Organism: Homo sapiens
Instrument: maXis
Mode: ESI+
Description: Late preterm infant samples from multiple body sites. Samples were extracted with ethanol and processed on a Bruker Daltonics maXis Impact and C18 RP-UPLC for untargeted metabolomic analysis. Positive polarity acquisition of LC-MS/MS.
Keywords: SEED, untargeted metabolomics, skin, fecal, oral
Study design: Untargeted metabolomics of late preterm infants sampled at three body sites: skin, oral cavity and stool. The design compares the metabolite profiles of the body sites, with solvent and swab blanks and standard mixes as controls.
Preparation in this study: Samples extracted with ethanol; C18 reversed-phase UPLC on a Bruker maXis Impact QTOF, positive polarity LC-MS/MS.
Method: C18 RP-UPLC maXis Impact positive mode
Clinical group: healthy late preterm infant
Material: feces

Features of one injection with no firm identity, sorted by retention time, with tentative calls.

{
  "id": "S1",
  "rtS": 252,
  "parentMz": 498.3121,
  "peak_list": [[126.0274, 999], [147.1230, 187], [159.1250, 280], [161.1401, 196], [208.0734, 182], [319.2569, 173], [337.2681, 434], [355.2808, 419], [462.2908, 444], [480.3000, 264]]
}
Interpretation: Precursor loses H2O to 480.3000, 2 H2O to 462.2908. By mass alone: 161.1401 C6H17N4O+. Formula: undetermined. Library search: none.

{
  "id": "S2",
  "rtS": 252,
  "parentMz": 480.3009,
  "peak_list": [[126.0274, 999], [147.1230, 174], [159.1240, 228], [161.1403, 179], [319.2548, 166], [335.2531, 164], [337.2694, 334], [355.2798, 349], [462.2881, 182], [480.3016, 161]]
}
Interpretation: Precursor loses H2O to 462.2881. By mass alone: 161.1403 C6H17N4O+. Formula: undetermined. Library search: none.

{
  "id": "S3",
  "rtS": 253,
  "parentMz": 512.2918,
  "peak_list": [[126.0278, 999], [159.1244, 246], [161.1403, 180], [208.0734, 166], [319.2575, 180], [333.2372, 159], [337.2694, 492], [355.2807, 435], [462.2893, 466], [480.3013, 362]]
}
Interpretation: By mass alone: 161.1403 C6H17N4O+. Formula: undetermined. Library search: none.

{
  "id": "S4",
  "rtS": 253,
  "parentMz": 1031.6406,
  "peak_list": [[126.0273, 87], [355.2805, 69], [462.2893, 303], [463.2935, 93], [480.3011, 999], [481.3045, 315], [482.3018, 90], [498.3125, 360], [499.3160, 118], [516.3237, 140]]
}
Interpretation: Best ion formula, uncertain: C54H88N8NaO10+. Another ion of the same compound would help confirm this. Estimated probability 0.57.

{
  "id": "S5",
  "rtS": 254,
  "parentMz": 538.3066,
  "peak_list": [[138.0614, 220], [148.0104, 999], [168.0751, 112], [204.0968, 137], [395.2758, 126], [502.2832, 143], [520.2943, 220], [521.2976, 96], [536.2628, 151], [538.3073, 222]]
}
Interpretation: Precursor loses H2O to 520.2943, 2 H2O to 502.2832. Formula: undetermined. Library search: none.

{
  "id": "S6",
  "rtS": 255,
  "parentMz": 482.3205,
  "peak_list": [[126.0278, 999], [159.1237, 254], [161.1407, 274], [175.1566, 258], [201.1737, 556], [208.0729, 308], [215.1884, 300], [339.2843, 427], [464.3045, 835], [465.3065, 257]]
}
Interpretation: By mass alone: 161.1407 C6H17N4O+. Formula: undetermined. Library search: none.

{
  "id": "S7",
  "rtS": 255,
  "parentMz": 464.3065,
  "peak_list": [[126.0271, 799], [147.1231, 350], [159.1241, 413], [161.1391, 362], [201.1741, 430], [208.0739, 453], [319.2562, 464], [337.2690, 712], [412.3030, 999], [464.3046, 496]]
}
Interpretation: By mass alone: 161.1391 C6H17N4O+. Formula: undetermined. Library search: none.

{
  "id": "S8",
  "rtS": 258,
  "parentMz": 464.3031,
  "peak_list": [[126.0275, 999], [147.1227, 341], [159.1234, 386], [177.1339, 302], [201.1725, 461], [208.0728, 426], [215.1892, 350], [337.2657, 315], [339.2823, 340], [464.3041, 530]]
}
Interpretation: Best ion formula, uncertain: C26H42NO6+. This scan alone may not settle the call.

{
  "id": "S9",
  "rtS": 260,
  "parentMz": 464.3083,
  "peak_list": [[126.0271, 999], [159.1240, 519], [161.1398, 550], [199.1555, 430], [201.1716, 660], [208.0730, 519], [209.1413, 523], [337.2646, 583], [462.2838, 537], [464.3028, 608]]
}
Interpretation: By mass alone: 161.1398 C6H17N4O+. Formula: undetermined. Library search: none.

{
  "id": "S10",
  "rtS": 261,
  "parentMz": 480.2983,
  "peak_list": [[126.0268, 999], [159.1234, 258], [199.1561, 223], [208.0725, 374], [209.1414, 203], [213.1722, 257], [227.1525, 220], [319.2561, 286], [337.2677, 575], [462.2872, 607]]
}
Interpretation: Precursor loses H2O to 462.2872. Formula: undetermined. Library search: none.

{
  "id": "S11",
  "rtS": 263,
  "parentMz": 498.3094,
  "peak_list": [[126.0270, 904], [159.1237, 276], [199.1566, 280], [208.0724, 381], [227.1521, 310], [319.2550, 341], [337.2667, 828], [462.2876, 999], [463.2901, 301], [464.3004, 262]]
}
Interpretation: Precursor loses 2 H2O to 462.2876. Formula: undetermined. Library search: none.

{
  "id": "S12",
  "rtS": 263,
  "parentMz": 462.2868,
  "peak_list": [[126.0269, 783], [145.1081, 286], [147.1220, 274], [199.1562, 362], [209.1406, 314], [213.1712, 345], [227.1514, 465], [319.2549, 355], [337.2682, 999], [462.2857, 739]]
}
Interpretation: Ion C26H40NO6+, likely [M+H]+ of C26H39NO6; structure open. This scan alone may not settle the call. Estimated probability 0.73.

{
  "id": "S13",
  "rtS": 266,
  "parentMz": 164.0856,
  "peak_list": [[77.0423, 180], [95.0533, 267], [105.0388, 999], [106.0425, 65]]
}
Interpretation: Candidate ion formulas, none certain: C5H14N3OS+ (74% of fragment height). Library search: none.

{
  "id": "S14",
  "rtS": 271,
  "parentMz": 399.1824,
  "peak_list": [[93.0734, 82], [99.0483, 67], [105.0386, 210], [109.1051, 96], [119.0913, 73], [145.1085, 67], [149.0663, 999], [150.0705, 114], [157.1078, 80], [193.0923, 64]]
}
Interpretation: Best ion formula, uncertain: C23H27O6+. This scan alone may not settle the call. Much of the strong signal is not assigned to this ion.

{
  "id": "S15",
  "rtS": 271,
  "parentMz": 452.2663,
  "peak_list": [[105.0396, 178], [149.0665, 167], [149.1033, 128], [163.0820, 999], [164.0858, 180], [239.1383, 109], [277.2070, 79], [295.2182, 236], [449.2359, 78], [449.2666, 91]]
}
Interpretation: Formula: undetermined. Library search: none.

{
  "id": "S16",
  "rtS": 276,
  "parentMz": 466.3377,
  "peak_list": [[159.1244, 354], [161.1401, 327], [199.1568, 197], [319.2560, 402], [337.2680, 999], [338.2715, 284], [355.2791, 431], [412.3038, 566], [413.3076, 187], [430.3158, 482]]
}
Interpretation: Precursor loses 2 H2O to 430.3158, 3 H2O to 412.3038. By mass alone: 161.1401 C6H17N4O+. Formula: undetermined. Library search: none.

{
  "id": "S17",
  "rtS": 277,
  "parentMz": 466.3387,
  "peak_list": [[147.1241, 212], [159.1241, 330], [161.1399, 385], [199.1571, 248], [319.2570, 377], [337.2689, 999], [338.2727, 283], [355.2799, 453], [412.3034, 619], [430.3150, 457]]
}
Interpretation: Precursor loses 2 H2O to 430.3150, 3 H2O to 412.3034. By mass alone: 161.1399 C6H17N4O+, 147.1241 C5H15N4O+. Formula: undetermined. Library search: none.

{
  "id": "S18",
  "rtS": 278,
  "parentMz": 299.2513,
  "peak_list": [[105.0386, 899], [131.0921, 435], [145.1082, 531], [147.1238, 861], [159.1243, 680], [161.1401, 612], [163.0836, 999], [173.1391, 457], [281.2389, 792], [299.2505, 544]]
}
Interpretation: Precursor loses H2O to 281.2389. By mass alone: 161.1401 C6H17N4O+, 147.1238 C5H15N4O+. Formula: undetermined. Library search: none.

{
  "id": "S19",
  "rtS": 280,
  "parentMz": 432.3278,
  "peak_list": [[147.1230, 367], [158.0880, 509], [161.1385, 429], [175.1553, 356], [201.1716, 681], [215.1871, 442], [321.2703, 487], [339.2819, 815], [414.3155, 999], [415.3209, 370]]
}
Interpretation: Precursor loses H2O to 414.3155. Formula: undetermined. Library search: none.

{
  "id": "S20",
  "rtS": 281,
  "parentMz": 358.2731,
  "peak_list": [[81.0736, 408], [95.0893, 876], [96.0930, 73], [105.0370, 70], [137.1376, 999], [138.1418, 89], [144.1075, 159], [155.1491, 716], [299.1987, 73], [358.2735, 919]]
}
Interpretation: Best ion formula, uncertain: C18H36N3O4+. This spectrum alone may not be enough to confirm it. Much of the strong signal is not assigned to this ion.

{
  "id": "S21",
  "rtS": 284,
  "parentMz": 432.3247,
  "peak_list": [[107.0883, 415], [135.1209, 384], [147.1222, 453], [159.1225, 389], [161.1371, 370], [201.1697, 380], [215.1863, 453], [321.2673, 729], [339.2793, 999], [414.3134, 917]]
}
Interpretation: Precursor loses H2O to 414.3134. Formula: undetermined. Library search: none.

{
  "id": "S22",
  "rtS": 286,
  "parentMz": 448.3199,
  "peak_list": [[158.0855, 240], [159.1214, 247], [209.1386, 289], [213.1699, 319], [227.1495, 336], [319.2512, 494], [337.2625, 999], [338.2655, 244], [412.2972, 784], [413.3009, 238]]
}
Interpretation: Precursor loses 2 H2O to 412.2972. Formula: undetermined. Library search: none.

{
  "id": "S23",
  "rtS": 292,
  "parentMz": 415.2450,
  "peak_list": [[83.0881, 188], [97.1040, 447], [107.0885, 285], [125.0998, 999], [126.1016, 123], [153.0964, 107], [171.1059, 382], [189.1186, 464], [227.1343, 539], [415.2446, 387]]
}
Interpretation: Best ion formula, uncertain: C23H36NaO5+. Another ion of the same compound would help confirm this. Much of the strong signal is not assigned to this ion.

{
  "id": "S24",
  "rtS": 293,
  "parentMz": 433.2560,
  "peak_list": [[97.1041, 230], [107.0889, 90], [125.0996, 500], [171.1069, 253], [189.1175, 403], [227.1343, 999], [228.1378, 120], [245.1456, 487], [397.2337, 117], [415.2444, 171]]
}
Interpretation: Precursor loses H2O to 415.2444, 2 H2O to 397.2337. Formula: undetermined. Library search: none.

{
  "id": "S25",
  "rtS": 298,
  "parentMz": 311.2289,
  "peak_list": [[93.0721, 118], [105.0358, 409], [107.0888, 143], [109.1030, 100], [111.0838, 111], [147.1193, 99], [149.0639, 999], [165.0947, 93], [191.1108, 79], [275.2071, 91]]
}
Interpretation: By mass alone: 109.1030 C8H13+. Formula: undetermined. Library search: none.

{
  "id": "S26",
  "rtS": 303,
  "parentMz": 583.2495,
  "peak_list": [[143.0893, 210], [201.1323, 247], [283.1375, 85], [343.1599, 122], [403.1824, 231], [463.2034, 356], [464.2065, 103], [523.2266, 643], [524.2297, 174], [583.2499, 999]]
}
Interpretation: Best ion formula, uncertain: C33H35N4O6+. This scan alone may not settle the call. Estimated probability 0.72.
Annotated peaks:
- m/z 583.2499 C33H35N4O6+ (precursor)
- m/z 523.2266 C32H31N2O5+
- m/z 343.1599 C14H23N4O6+
- m/z 283.1375 C12H19N4O4+
- m/z 201.1323 C8H17N4O2+

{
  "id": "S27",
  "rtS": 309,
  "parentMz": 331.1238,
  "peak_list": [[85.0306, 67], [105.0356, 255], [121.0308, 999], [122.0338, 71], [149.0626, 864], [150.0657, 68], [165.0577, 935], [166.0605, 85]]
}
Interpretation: Candidate ion formulas, none certain: C16H19N4O2S+ (92% of fragment height). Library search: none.

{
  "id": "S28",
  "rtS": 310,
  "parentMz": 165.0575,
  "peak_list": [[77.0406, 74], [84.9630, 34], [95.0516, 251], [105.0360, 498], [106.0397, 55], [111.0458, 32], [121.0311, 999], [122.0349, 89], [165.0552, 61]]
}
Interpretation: Precursor loses C2H4O2 to 105.0360. Candidate ion formulas, none certain: C6H13O3S+ (64% of fragment height). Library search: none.

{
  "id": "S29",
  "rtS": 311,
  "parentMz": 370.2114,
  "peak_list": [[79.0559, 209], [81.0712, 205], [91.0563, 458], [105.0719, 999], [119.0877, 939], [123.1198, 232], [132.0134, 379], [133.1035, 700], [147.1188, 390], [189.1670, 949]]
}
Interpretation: By mass alone: 81.0712 C6H9+, 79.0559 C6H7+. Formula: undetermined. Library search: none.

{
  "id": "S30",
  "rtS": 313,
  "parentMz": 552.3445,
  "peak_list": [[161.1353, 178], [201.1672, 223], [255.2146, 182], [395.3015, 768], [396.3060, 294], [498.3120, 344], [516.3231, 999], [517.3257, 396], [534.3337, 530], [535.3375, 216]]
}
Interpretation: Precursor loses H2O to 534.3337, 2 H2O to 516.3231, 3 H2O to 498.3120. Formula: undetermined. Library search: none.

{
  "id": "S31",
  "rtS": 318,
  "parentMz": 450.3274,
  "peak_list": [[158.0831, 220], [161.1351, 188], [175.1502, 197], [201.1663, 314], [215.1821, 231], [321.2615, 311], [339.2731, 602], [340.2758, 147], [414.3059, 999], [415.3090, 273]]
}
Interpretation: Ion formula C26H44NO5+; adduct and structure open. Likely class: Steroids and steroid derivatives. Estimated probability 1.00.
Annotated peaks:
- m/z 201.1663 C15H21+
- m/z 175.1502 C13H19+
- m/z 158.0831 C7H12NO3+

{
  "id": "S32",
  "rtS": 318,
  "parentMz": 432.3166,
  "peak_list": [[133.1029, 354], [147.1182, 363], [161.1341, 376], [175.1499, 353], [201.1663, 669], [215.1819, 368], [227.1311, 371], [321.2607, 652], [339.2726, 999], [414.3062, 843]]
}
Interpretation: Ion formula C26H42NO4+; adduct and structure open. Likely class: Steroids and steroid derivatives. This scan alone may not settle the call. Estimated probability 0.98.
Annotated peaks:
- m/z 321.2607 C24H33+
- m/z 215.1819 C16H23+
- m/z 201.1663 C15H21+
- m/z 175.1499 C13H19+
- m/z 161.1341 C12H17+
- m/z 147.1182 C11H15+
- m/z 133.1029 C10H13+

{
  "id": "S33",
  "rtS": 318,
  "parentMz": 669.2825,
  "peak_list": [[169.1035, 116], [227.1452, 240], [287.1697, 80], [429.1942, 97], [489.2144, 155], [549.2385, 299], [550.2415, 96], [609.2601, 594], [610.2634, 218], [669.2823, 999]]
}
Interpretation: Precursor loses C2H4O2 to 609.2601, C6H12O6 to 489.2144. Formula: undetermined. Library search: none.

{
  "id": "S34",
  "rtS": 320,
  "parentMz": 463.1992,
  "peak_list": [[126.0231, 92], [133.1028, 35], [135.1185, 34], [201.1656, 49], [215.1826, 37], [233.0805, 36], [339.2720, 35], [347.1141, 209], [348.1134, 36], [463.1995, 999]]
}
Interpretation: Best ion formula, uncertain: C22H32NaO9+. This scan alone may not settle the call. Estimated probability 0.76.
Annotated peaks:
- m/z 463.1995 C22H32NaO9+ (precursor)
- m/z 347.1141 C16H20NaO7+
- m/z 201.1656 C15H21+
- m/z 135.1185 C10H15+
- m/z 133.1028 C10H13+
